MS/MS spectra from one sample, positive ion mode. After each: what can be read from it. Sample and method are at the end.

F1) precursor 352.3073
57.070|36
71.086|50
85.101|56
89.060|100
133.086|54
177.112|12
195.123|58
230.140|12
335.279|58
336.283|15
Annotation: [M+NH4]+ of C18H38O5; a weak lead is 2-[2-[2-(2-decoxyethoxy)ethoxy]ethoxy]ethanol, CCCCCCCCCCOCCOCCOCCOCCO or something close to it. Class: Organooxygen compounds. (p = 0.61). Retention 5.1 min.
Chance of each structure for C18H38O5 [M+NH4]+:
  2-[2-[2-(2-decoxyethoxy)ethoxy]ethoxy]ethanol, CCCCCCCCCCOCCOCCOCCOCCO 61%
  2-[2-[2-[2-(8-methylnonoxy)ethoxy]ethoxy]ethoxy]ethanol, CC(C)CCCCCCCOCCOCCOCCOCCO 7%
  other 32%
Peak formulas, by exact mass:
  335.279 = C18H39O5+
  195.123 = C8H19O5+
  85.101 = C6H13+
  71.086 = C5H11+
  57.070 = C4H9+

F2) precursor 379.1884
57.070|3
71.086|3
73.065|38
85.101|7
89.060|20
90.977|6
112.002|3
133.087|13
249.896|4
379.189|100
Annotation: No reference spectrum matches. Formula: undetermined. Small ions: 133.087 C6H13O3+, 89.060 C4H9O2+, 85.101 C6H13+, 73.065 C4H9O+, 71.086 C5H11+, 57.070 C4H9+. Retention 5.2 min.

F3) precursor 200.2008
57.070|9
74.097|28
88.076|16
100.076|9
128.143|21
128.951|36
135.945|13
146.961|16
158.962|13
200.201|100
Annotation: C12H26NO+; most likely C12H25NO as [M+H]+. No structure assigned. Retention 5.1 min.

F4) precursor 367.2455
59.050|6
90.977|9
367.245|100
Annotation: Best ion formula, uncertain: C19H36NaO5+. Another ion of the same compound would help confirm this. Retention 5.1 min.

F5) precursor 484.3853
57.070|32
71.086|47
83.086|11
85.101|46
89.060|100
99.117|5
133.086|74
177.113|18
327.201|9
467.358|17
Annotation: [M+NH4]+ of C24H50O8; a weak lead is CCCCCCCCCCOCCOCCOCCOCCOCCOCCOCCO or something close to it. Class: Organooxygen compounds. (p = 0.53). Retention 5.1 min.
Chance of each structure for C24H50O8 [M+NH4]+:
  CCCCCCCCCCOCCOCCOCCOCCOCCOCCOCCO 42%
  other 58%
Peak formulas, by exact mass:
  467.358 = C24H51O8+
  327.201 = C14H31O8+
  177.113 = C8H17O4+
  133.086 = C6H13O3+
  99.117 = C7H15+
  89.060 = C4H9O2+
  85.101 = C6H13+
  83.086 = C6H11+
  71.086 = C5H11+
  57.070 = C4H9+

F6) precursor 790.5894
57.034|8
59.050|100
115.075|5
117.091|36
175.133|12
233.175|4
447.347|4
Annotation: Likely CC(O)COC(C)COC(C)COC(C)COC(C)COC(C)COC(C)COC(C)COC(C)COC(C)COC(C)COC(C)COC(C)CO (C39H80O14, [M+NH4]+). (p = 0.77). Retention 5.2 min.
Chance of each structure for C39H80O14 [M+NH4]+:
  CC(O)COC(C)COC(C)COC(C)COC(C)COC(C)COC(C)COC(C)COC(C)COC(C)COC(C)COC(C)COC(C)CO 77%
  other 23%
Peak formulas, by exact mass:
  233.175 = C12H25O4+
  175.133 = C9H19O3+
  117.091 = C6H13O2+
  115.075 = C6H11O2+
  59.050 = C3H7O+
  57.034 = C3H5O+

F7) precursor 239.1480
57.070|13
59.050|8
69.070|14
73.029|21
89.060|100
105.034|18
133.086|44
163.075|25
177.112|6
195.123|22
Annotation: Likely pentaethylene glycol, OCCOCCOCCOCCOCCO (C10H22O6, [M+H]+). Class: Organooxygen compounds. (p = 0.83). Retention 5.1 min.
Chance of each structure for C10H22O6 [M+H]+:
  pentaethylene glycol, OCCOCCOCCOCCOCCO 83%
  other 17%
Peak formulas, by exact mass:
  195.123 = C8H19O5+
  177.112 = C8H17O4+ (*CCOCCOCCOCCO)
  133.086 = C6H13O3+ (*CCOCCOCCO)
  105.034 = C7H5O+
  89.060 = C4H9O2+ (*CCOCCO)
  73.029 = C3H5O2+
  69.070 = C5H9+
  59.050 = C3H7O+
  57.070 = C4H9+

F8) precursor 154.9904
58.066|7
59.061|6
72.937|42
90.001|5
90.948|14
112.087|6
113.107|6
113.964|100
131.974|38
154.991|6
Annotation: Reads as inorganic or metal-containing ion. (p = 0.80). Retention 5.2 min.

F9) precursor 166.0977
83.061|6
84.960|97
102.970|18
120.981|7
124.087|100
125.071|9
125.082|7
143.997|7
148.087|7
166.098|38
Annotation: Best ion formula, uncertain: C8H12N3O+. Retention 5.0 min.

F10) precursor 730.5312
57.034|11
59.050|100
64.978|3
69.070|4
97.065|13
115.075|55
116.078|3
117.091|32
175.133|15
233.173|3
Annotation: Best ion formula, uncertain: C36H76NO13+. (p = 0.67). Retention 5.1 min.
Chance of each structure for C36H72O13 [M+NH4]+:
  CC(O)COC(C)COC(C)COC(C)COC(C)COC(C)COC(C)COC(C)COC(C)COC(C)COC(C)COCC1CO1 (in silico) 12%
  other 88%
Peak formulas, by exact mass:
  175.133 = C9H19O3+
  117.091 = C6H13O2+
  115.075 = C6H11O2+
  97.065 = C6H9O+
  59.050 = C3H7O+
  57.034 = C3H5O+

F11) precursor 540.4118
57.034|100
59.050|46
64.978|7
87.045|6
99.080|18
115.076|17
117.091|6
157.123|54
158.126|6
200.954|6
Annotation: C27H58NO9+; most likely C27H54O9 as [M+NH4]+. No structure assigned. (p = 0.87). Retention 5.1 min.
Chance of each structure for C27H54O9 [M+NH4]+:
  C=CCOCC(C)OCC(C)OCC(C)OCC(C)OCC(C)OCC(C)OCC(C)OCC(C)O (in silico) 19%
  C=CCOC(C)COC(C)COC(C)COC(C)COC(C)COC(C)COC(C)COC(C)CO (in silico) 3%
  other 78%
Peak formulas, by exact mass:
  157.123 = C9H17O2+
  117.091 = C6H13O2+
  115.076 = C6H11O2+
  99.080 = C6H11O+
  87.045 = C4H7O2+
  59.050 = C3H7O+
  57.034 = C3H5O+

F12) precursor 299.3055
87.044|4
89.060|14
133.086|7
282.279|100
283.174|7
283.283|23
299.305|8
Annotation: C18H39N2O+; most likely C18H38N2O as [M+H]+. No structure assigned. (p = 0.84). Retention 5.1 min.
Chance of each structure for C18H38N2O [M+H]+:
  N-(2-aminoethyl)hexadecanamide, CCCCCCCCCCCCCCCC(=O)NCCN 19%
  CCCCCCCCCCCCCCC(=O)NCCCN (in silico) 8%
  other 73%
Peak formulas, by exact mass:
  299.305 = precursor
  282.279 = C18H36NO+

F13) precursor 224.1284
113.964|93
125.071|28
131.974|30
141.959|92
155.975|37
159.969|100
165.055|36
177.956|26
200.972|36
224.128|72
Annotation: Best ion formula, uncertain: C12H18NO3+. This scan alone may not settle the call. Some main peaks are unassigned, so the spectrum may be mixed. Retention 5.1 min.

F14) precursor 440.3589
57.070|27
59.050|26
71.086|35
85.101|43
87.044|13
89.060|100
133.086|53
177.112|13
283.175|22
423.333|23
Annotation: [M+NH4]+ of C22H46O7; a weak lead is CCCCCCCCCCOCCOCCOCCOCCOCCOCCO or something close to it. Class: Organooxygen compounds. (p = 0.63). Retention 5.1 min.
Chance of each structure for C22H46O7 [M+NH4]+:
  CCCCCCCCCCOCCOCCOCCOCCOCCOCCO 63%
  CC(C)CCCCCCCOCCOCCOCCOCCOCCOCCO 6%
  other 31%
Peak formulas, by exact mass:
  423.333 = C22H47O7+
  283.175 = C12H27O7+
  177.112 = C8H17O4+
  133.086 = C6H13O3+
  89.060 = C4H9O2+
  87.044 = C4H7O2+
  85.101 = C6H13+
  71.086 = C5H11+
  59.050 = C3H7O+
  57.070 = C4H9+

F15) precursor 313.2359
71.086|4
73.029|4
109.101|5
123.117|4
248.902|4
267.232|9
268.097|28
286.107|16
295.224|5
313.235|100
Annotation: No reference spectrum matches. Formula: undetermined. Neutral losses: CH2O2 to 267.232. Small ions: 123.117 C9H15+, 109.101 C8H13+, 73.029 C3H5O2+, 71.086 C5H11+. Retention 5.1 min.

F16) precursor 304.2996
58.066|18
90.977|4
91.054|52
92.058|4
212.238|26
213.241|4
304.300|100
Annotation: [M]+ of C21H38N; probably Benzododecinium, CCCCCCCCCCCC[N+](C)(C)Cc1ccccc1 or a near isomer. Class: Benzene and substituted derivatives. (p = 0.83). Retention 5.1 min.
Chance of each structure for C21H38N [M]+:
  Benzododecinium, CCCCCCCCCCCC[N+](C)(C)Cc1ccccc1 83%
  other 17%
Peak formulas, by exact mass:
  304.300 = precursor
  212.238 = C14H30N+
  91.054 = C7H7+
  58.066 = C3H8N+

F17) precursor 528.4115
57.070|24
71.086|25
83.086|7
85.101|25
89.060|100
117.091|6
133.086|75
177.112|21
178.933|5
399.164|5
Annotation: [M+NH4]+ of C26H54O9; a weak lead is CCCCCCCCCCOCCOCCOCCOCCOCCOCCOCCOCCO or something close to it. Class: Organooxygen compounds. (p = 0.53). Retention 5.1 min.
Chance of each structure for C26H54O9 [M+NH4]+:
  CCCCCCCCCCOCCOCCOCCOCCOCCOCCOCCOCCO 47%
  other 53%
Peak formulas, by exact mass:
  177.112 = C8H17O4+
  133.086 = C6H13O3+
  117.091 = C6H13O2+
  89.060 = C4H9O2+
  85.101 = C6H13+
  83.086 = C6H11+
  71.086 = C5H11+
  57.070 = C4H9+

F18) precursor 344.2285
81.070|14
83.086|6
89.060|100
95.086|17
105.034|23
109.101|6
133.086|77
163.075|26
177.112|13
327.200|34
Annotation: Likely heptaethylene glycol, OCCOCCOCCOCCOCCOCCOCCO (C14H30O8, [M+NH4]+). Class: Organooxygen compounds. (p = 0.84). Retention 5.1 min.
Chance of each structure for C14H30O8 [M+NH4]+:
  heptaethylene glycol, OCCOCCOCCOCCOCCOCCOCCO 84%
  other 16%
Peak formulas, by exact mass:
  327.200 = C14H31O8+
  177.112 = C8H17O4+ (*CCOCCOCCOCCO)
  163.075 = C10H11O2+
  133.086 = C6H13O3+ (*CCOCCOCCO)
  109.101 = C8H13+
  105.034 = C7H5O+
  95.086 = C7H11+
  89.060 = C4H9O2+ (*CCOCCO)
  83.086 = C6H11+
  81.070 = C6H9+

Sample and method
Instrument: Q Exactive
Method: C18 UHPLC, Q Exactive, positive mode
Run type: blank
Dataset: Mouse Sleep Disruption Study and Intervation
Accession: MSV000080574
